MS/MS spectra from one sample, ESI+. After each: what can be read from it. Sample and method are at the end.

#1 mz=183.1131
Major (over 30%): 166.0866 [C9H12NO2+ (NH3 lost)]; 95.0129 [C5H3O2+ (C4H12N2 lost)]; 124.0395 [C6H6NO2+ (C3H9N lost)]; 72.0812 [C4H10N+]
Moderate (5 to 30%): 183.1131 [precursor]; 165.0663; 112.0395 [C5H6NO2+ (C4H9N lost)]
Minor (up to 5%): 119.0606 [C7H7N2+ (C2H8O2 lost)]; 149.0713 [C8H9N2O+ (CH6O lost)]; 123.0442 [C7H7O2+ (C2H8N2 lost)]; 137.0605; 95.0493; 137.0797; 101.0235; 141.0547; 109.0649; 111.0442; 165.0545
Call: [M+H]+ of C9H14N2O2, probably N-(4-aminobutyl)furan-2-carboxamide, NCCCCNC(=O)c1ccco1. Class: Furans. Estimated probability 0.75. tR 2.2 min.
Ranked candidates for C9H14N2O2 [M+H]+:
N-(4-aminobutyl)furan-2-carboxamide, NCCCCNC(=O)c1ccco1 75%
something else 25%

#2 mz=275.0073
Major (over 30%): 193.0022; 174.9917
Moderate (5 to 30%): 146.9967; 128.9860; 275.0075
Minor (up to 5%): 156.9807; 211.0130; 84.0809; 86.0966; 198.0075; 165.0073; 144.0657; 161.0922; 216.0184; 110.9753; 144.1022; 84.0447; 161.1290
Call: Likely metal adduct ion. Estimated probability 0.89. tR 2.2 min.

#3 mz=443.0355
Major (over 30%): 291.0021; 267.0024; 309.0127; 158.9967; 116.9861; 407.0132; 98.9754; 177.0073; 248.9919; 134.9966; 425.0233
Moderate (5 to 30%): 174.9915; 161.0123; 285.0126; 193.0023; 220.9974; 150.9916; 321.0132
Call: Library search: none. Ranked ion formulas (unconfirmed): C15H17NaO12P+, score 0.39; C11H15N4O13S+, score 0.23. Losses from the precursor: 2 H2O to 407.0132, C6H8O6 to 267.0024. tR 3.0 min.

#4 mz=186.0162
Major (over 30%): 88.0394 [C3H6NO2+ (H3PO4 lost)]
Moderate (5 to 30%): 114.0551; 85.0286; 126.0551; 86.0966; 84.0446; 138.0551
Minor (up to 5%): 144.0659; 70.0291; 98.0602; 171.0681; 127.0392; 140.0706; 168.0658; 112.0759; 168.1024; 96.0444; 87.0442
Call: [M+H]+ of C3H8NO6P; a weak lead is O-phosphoserine, NC(COP(=O)(O)O)C(=O)O or something close to it. Estimated probability 0.55. tR 3.3 min.
Ranked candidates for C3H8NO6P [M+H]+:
O-phosphoserine, NC(COP(=O)(O)O)C(=O)O 33%
2-phosphonooxyethylcarbamic acid, O=C(O)NCCOP(=O)(O)O 4%
something else 63%

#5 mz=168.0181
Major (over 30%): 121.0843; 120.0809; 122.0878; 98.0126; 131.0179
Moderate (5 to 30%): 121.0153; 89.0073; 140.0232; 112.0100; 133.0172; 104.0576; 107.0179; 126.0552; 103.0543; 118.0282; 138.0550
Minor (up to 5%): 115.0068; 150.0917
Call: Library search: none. No confident formula. Losses from the precursor: CO to 140.0232. tR 3.4 min.

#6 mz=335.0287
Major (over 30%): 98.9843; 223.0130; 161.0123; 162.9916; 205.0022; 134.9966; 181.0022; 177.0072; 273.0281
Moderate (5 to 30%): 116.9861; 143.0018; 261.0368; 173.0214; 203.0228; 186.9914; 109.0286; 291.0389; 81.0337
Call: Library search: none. No confident formula. Losses from the precursor: CO2 to 291.0389. Small ions: 109.0286 C6H5O2+, 81.0337 C5H5O+. tR 3.4 min.

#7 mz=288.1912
Major (over 30%): 86.0966 [C5H12N+]; 185.1651 [C10H21N2O+]; 72.0811 [C4H10N+]
Moderate (5 to 30%): 213.1600 [C11H21N2O2+ (C2H5NO2 lost)]; 242.0598; 130.0864 [C6H12NO2+]; 175.1075 [C7H15N2O3+]; 185.0382; 70.0655 [C4H8N+]
Minor (up to 5%): 196.0542; 172.1083; 196.0066; 131.0818; 139.0329; 225.0332; 113.9637; 131.9743; 146.9741
Call: [M+H]+ of C13H25N3O4; a weak lead is Ile-Val-Gly, CCC(C)C(N)C(=O)NC(C(=O)NCC(=O)O)C(C)C or something close to it. Class: Polypeptides. Estimated probability 0.51. tR 3.6 min.
Ranked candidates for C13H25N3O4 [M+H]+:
Ile-Val-Gly, CCC(C)C(N)C(=O)NC(C(=O)NCC(=O)O)C(C)C 43%
Val-Ile-Gly, CCC(C)C(NC(=O)C(N)C(C)C)C(=O)NCC(=O)O 4%
something else 53%

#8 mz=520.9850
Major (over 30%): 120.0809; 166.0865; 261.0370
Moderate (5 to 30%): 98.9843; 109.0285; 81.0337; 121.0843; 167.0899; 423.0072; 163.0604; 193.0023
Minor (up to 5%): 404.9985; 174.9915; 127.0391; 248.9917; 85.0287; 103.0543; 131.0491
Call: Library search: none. No confident formula. Small ions: 163.0604 C6H11O5+, 120.0809 C8H10N+, 109.0285 C6H5O2+, 81.0337 C5H5O+. Commonly read as 120.0809 (phenylalanine immonium), though other structures fit. tR 3.6 min.

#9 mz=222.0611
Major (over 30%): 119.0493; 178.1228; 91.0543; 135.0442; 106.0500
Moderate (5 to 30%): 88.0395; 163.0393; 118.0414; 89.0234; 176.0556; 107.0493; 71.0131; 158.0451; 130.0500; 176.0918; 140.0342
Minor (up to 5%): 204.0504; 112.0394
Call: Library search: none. No confident formula. Losses from the precursor: CH2O2 to 176.0556. Small ions: 158.0451 C6H8NO4+, 130.0500 C5H8NO3+, 106.0500 C3H8NO3+, 89.0234 C3H5O3+, 88.0395 C3H6NO2+, 71.0131 C3H3O2+. tR 3.7 min.

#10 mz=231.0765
Major (over 30%): 231.0768 [precursor]; 185.0712 [C11H9N2O+ (CH2O2 lost)]
Moderate (5 to 30%): 86.0966; 187.0869 [C11H11N2O+ (CO2 lost)]; 170.0602 [C11H8NO+ (CH3NO2 lost)]; 203.0820 [C11H11N2O2+ (CO lost)]
Minor (up to 5%): 213.0663 [C12H9N2O2+ (H2O lost)]; 157.0762 [C10H9N2+ (C2H2O3 lost)]; 160.0759 [C10H10NO+ (C2HNO2 lost)]; 134.0601 [C8H8NO+ (C4H3NO2 lost)]; 128.0531; 158.0605; 130.0656; 70.0655; 186.0552; 146.0601; 195.0552; 169.0761
Call: Ion C12H11N2O3+, likely [M+H]+ of C12H10N2O3; structure open. Estimated probability 0.80. tR 3.7 min.
Ranked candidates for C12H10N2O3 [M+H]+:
O=C1NC(C(=O)O)Cc2c[nH]c3cccc1c23 7%
O=C1NC(C(=O)O)Cc2c1[nH]c1ccccc21 7%
something else 86%

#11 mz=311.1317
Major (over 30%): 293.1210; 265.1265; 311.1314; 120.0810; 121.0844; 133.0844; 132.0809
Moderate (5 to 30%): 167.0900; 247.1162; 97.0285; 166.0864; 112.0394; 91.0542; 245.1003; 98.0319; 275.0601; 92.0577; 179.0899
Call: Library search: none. No confident formula. Losses from the precursor: H2O to 293.1210, CH2O2 to 265.1265, CH2O2 + H2O to 247.1162, C5H8O4 to 179.0899. Small ions: 132.0809 C9H10N+, 120.0810 C8H10N+, 112.0394 C5H6NO2+, 97.0285 C5H5O2+, 91.0542 C7H7+. Commonly read as 120.0810 (phenylalanine immonium), 91.0542 (benzyl or tropylium), though other structures fit. tR 4.1 min.

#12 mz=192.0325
Major (over 30%): 146.0272 [C5H8NO2S+ (CH2O2 lost)]; 100.0216 [C4H6NS+ (C2H4O4 lost)]
Moderate (5 to 30%): 88.0394 [C3H6NO2+]; 105.0006 [C3H5O2S+ (C3H5NO2 lost)]; 86.9900 [C3H3OS+]; 192.0329 [precursor]
Minor (up to 5%): 146.0592; 129.0005 [C5H5O2S+ (CH5NO2 lost)]; 175.0061 [C6H7O4S+ (NH3 lost)]; 147.0110; 148.0758; 101.0056; 128.0166; 147.0679; 133.0650; 118.0651; 164.0700; 174.0546
Call: Tentatively 2-methyl-1,3-thiazolidine-2,4-dicarboxylic acid, CC1(C(=O)O)NC(C(=O)O)CS1 (C6H9NO4S, [M+H]+). Estimated probability 0.50. tR 4.5 min.
Ranked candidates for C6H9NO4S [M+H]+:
2-methyl-1,3-thiazolidine-2,4-dicarboxylic acid, CC1(C(=O)O)NC(C(=O)O)CS1 50%
2-(carboxymethyl)-1,3-thiazolidine-4-carboxylic acid, O=C(O)CC1NC(C(=O)O)CS1 8%
2-methyl-1,3-thiazolidine-2,5-dicarboxylic acid, CC1(C(=O)O)NCC(C(=O)O)S1 5%
thiomorpholine-3,5-dicarboxylic acid, O=C(O)C1CSCC(C(=O)O)N1 4%
something else 33%

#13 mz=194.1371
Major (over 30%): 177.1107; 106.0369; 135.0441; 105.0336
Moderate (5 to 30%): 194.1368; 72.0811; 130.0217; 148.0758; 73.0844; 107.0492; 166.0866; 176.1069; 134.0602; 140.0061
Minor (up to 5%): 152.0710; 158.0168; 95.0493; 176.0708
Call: The ion is C11H17N2O+. The selected precursor is its M+1 isotope peak. tR 5.1 min.

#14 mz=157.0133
Major (over 30%): 111.0079 [C5H3O3+ (CH2O2 lost)]; 139.0027; 129.0183 [C5H5O4+ (CO lost)]
Moderate (5 to 30%): 157.0137 [precursor]; 72.0811; 83.0494; 111.0442
Minor (up to 5%): 112.0759; 139.0385; 101.9969; 97.0285; 129.1025; 86.0967; 120.0076; 97.0650; 85.0287; 86.0602
Call: [M+H-H2O]+ of C6H6O6; a weak lead is Aconitic acid, O=C(O)C=C(CC(=O)O)C(=O)O or something close to it. Estimated probability 0.52. tR 5.2 min.
Ranked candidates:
Citric acid, O=C(O)CC(O)(CC(=O)O)C(=O)O as [M+H-2H2O]+ 30%
Aconitic acid, O=C(O)C=C(CC(=O)O)C(=O)O as [M+H-H2O]+ 19%
3,4-dihydroxyhexa-2,4-dienedioic acid, O=C(O)C=C(O)C(O)=CC(=O)O as [M+H-H2O]+ 3%
something else 48%

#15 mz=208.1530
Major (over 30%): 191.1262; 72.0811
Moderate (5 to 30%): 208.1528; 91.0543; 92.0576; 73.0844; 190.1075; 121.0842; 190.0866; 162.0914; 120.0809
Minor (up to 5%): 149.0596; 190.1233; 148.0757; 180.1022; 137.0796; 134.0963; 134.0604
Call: The ion is C12H19N2O+. The selected precursor is its M+1 isotope peak. tR 6.3 min.

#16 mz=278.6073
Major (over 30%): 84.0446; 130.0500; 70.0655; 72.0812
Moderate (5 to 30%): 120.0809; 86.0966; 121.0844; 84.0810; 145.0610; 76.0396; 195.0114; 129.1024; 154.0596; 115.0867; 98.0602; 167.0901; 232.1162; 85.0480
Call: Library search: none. No confident formula. Small ions: 76.0396 C2H6NO2+, 72.0812 C4H10N+, 70.0655 C4H8N+. Commonly read as 70.0655 (proline immonium), though other structures fit. tR 7.4 min.

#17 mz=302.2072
Major (over 30%): 86.0966 [C5H12N+]; 72.0811 [C4H10N+]; 185.1650 [C10H21N2O+]
Moderate (5 to 30%): 213.1599 [C11H21N2O2+ (C3H7NO2 lost)]; 199.1805 [C11H23N2O+]; 189.1234 [C8H17N2O3+]; 70.0655 [C4H8N+]; 171.1494 [C9H19N2O+]
Minor (up to 5%): 84.0809; 203.1390; 102.0914; 199.1446; 227.1760; 129.1024; 172.1080; 130.0862; 120.0809; 110.0714
Call: [M+H]+ of C14H27N3O4; a weak lead is Ile-Val-Ala, CCC(C)C(N)C(=O)NC(C(=O)NC(C)C(=O)O)C(C)C or something close to it. Class: Polypeptides. Estimated probability 0.51. tR 7.6 min.
Ranked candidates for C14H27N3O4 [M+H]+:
Ile-Val-Ala, CCC(C)C(N)C(=O)NC(C(=O)NC(C)C(=O)O)C(C)C 14%
Val-Ile-Ala, CCC(C)C(NC(=O)C(N)C(C)C)C(=O)NC(C)C(=O)O 4%
Leu-Val-Ala, CC(C)CC(N)C(=O)NC(C(=O)NC(C)C(=O)O)C(C)C 3%
something else 79%

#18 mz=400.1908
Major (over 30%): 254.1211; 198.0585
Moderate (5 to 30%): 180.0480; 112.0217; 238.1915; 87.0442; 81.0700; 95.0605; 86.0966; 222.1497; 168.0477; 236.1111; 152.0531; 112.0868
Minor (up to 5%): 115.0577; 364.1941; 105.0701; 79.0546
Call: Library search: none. Ranked ion formulas (unconfirmed): C18H30N3O5S+, score 0.39. Small ions: 112.0868 C5H10N3+, 95.0605 C5H7N2+, 87.0442 C4H7O2+, 86.0966 C5H12N+, 81.0700 C6H9+. tR 8.6 min.

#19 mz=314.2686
Major (over 30%): 278.2479 [C18H32NO+ (2 H2O lost)]; 94.0653 [C6H8N+]; 296.2582 [C18H34NO2+ (H2O lost)]; 260.2375 [C18H30N+ (3 H2O lost)]; 81.0701 [C6H9+]
Moderate (5 to 30%): 95.0857 [C7H11+]; 93.0701 [C7H9+]; 177.0551; 79.0545 [C6H7+]; 82.0653 [C5H8N+]; 91.0543 [C7H7+]; 96.0809 [C6H10N+]; 105.0701 [C8H9+]; 107.0858 [C8H11+]; 121.1012 [C9H13+]; 109.1014 [C8H13+]; 70.0655 [C4H8N+]; 119.0855 [C9H11+]
Call: A weak lead: SPB 18:2;O3, C18H35NO3, [M+H]+. Estimated probability 0.58. tR 8.9 min.

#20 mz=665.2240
Major (over 30%): 163.0392 [C9H7O3+]; 137.0599 [C8H9O2+]
Moderate (5 to 30%): 175.0755 [C11H11O2+]; 135.0441 [C8H7O2+]; 145.0286 [C9H5O2+]; 311.1277 [C19H19O4+]; 323.1279 [C20H19O4+]; 464.2191; 161.0600 [C10H9O2+]; 307.0807 [C15H15O7+]
Minor (up to 5%): 291.1011 [C19H15O3+]; 251.1060 [C17H15O2+]; 166.0867; 199.0755; 279.1012; 117.0335; 315.1340; 299.1393
Call: Best ion formula, uncertain: C35H37O13+. Estimated probability 0.68. tR 9.0 min.

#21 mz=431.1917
Major (over 30%): 251.1279 [C14H19O4+]; 269.1383 [C14H21O5+]; 127.0391 [C6H7O3+]
Moderate (5 to 30%): 101.0235 [C4H5O3+]; 233.1175 [C14H17O3+]; 104.0707; 86.0602; 205.1226 [C13H17O2+]; 87.0442 [C4H7O2+]; 209.1174 [C12H17O3+]; 151.1120 [C10H15O+]; 139.0391 [C7H7O3+]; 85.0286 [C4H5O2+]
Minor (up to 5%): 153.0549 [C8H9O3+]; 81.0701 [C6H9+]; 223.1333 [C13H19O3+]; 93.0700; 121.0648
Call: Ion C20H31O10+, likely [M+H]+ of C20H30O10; structure open. Estimated probability 0.78. tR 9.1 min.

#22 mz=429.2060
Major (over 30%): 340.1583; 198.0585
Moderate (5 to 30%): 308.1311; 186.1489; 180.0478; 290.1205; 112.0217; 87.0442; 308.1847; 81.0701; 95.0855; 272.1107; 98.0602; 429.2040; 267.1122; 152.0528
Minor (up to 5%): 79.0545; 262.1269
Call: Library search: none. Ranked ion formulas (unconfirmed): C20H33N2O6S+, score 0.16. Small ions: 98.0602 C5H8NO+, 95.0855 C7H11+, 87.0442 C4H7O2+, 81.0701 C6H9+. tR 9.2 min.

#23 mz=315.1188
Major (over 30%): 84.0446 [C4H6NO+]
Moderate (5 to 30%): 130.0502 [C5H8NO3+]; 223.0848 [C11H13NO4+•]; 98.0602 [C5H8NO+]; 76.0396 [C2H6NO2+]; 81.0700 [C6H9+]; 95.0855 [C7H11+]; 107.0859 [C8H11+]; 232.0902; 93.0701 [C7H9+]; 81.0338 [C5H5O+]; 312.1447; 125.0962 [C8H13O+]; 121.1013 [C9H13+]; 97.1014 [C7H13+]; 189.1127 [C9H17O4+]; 79.0545 [C6H7+]; 119.0858 [C9H11+]
Call: Best ion formula, uncertain: C13H19N2O7+. Estimated probability 0.55. tR 9.2 min.

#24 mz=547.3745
Major (over 30%): 131.0493 [C9H7O+]; 293.2110 [C18H29O3+]; 219.1496 [C13H19N2O+]; 261.1598 [C15H21N2O2+]; 202.1228 [C13H16NO+]
Moderate (5 to 30%): 311.2214 [C18H31O4+]; 139.1118 [C9H15O+]; 415.2594 [C24H35N2O4+]; 173.1175 [C9H17O3+]; 155.1069 [C9H15O2+]; 165.1277 [C11H17O+]; 109.1013 [C8H13+]; 151.1119 [C10H15O+]; 547.3726 [precursor]; 275.2007 [C18H27O2+]; 114.0915 [C6H12NO+]; 103.0543 [C8H7+]; 95.0857 [C7H11+]
Call: Best ion formula, uncertain: C31H51N2O6+. Estimated probability 0.80. tR 9.2 min.

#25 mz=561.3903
Major (over 30%): 131.0493 [C9H7O+]; 261.1598 [C15H21N2O2+]; 307.2263 [C19H31O3+]; 219.1496 [C13H19N2O+]; 202.1228 [C13H16NO+]
Moderate (5 to 30%): 293.2108 [C18H29O3+]; 155.1068 [C9H15O2+]; 429.2750 [C25H37N2O4+]; 173.1175 [C9H17O3+]; 325.2373 [C19H33O4+]; 139.1119 [C9H15O+]; 109.1014 [C8H13+]; 275.2003 [C18H27O2+]; 95.0856 [C7H11+]; 151.1119 [C10H15O+]; 103.0543 [C8H7+]; 187.1331 [C10H19O3+]; 114.0915 [C6H12NO+]
Call: Best ion formula, uncertain: C32H53N2O6+. Estimated probability 0.78. tR 9.6 min.

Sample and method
Sample origin: Solanum lycopersicum
Mass spectrometer: Q Exactive
Material: Endocarp
Method: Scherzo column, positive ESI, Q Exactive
Extract: methanol-water (1:1)
Title: Tomato Endophyte Positive Mode
